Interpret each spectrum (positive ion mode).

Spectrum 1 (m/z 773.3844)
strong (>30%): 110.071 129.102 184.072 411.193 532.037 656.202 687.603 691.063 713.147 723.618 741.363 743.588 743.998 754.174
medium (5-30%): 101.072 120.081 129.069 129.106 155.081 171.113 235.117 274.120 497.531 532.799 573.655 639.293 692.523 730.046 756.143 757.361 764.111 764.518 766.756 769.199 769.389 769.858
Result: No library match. Formula: undetermined. Mass differences fit CH4O to 741.363. By mass alone: 171.113 C8H15N2O2+, 120.081 C8H10N+, 110.071 C5H8N3+, 101.072 C4H9N2O+. Often a marker: 120.081 (phenylalanine immonium), 110.071 (histidine immonium); isomers are possible. The spectrum may be mixed. Eluted at 904 s. Energy setting: 15.

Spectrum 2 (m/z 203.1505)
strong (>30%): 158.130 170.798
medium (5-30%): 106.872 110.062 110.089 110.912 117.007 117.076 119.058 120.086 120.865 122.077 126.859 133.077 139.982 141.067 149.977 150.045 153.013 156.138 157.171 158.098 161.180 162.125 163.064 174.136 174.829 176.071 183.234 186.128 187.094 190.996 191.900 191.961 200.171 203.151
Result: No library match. Formula: undetermined. Mass differences fit CH3NO to 158.130. Eluted at 964 s. Energy setting: 15.

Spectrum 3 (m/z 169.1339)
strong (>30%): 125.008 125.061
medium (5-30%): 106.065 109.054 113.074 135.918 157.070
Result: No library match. Formula: undetermined. Eluted at 1020 s. Energy setting: 15.

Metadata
Instrument: Waters SYNAPT G2-S
